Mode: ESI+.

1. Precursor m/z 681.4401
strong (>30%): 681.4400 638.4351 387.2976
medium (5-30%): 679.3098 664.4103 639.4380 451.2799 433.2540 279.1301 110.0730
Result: Mass differences fit NH3 to 664.4103, HNCO to 638.4351. RT = 2.9 min

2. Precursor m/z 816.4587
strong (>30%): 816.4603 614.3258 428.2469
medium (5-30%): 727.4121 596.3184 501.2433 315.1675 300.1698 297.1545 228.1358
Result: Best ion formula, uncertain: C39H62N9O10+. (p = 0.52). RT = 4.2 min.
Assigned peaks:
- 816.4603: precursor
- 727.4121: C36H55N8O8+
- 300.1698: C17H22N3O2+

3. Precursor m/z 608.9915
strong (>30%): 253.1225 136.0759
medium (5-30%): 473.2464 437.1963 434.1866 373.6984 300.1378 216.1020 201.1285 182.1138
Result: By mass alone: 136.0759 C8H10NO+. Commonly read as 136.0759 (tyrosine immonium), though other structures fit. RT = 5.4 min

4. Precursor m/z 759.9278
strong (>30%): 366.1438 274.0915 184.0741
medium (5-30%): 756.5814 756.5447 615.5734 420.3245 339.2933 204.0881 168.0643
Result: No annotation. RT = 8.0 min

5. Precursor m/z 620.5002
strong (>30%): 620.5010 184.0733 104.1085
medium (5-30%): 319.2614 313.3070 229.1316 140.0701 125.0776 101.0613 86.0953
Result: Best ion formula, uncertain: C34H71NO6P+. RT = 8.7 min

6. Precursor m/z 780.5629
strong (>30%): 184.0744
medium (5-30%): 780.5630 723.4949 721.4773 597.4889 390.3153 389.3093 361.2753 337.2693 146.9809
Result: Unassigned. RT = 11.0 min

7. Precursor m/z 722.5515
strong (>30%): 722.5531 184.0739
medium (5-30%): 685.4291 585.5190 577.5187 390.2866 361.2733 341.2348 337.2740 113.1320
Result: By mass alone: 113.1320 C8H17+. Ranked ion formulas (unconfirmed): C37H76N3O10+ (score 0.08, explains 75%). RT = 11.2 min

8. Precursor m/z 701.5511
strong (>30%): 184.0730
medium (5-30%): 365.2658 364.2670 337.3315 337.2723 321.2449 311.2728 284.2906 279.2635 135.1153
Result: No annotation. RT = 11.5 min

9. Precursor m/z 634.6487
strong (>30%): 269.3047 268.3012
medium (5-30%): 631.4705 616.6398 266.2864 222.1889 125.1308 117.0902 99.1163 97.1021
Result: Best ion formula, uncertain: C42H84NO2+. Some main peaks are unassigned, so the spectrum may be mixed. RT = 12.3 min

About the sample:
Source given for the study: Pseudomonas aeruginosa group
Acquired on: maXis
Sample metadata: material: sputum (uncultured); health: cystic fibrosis
Study: WinCF pH Experiments
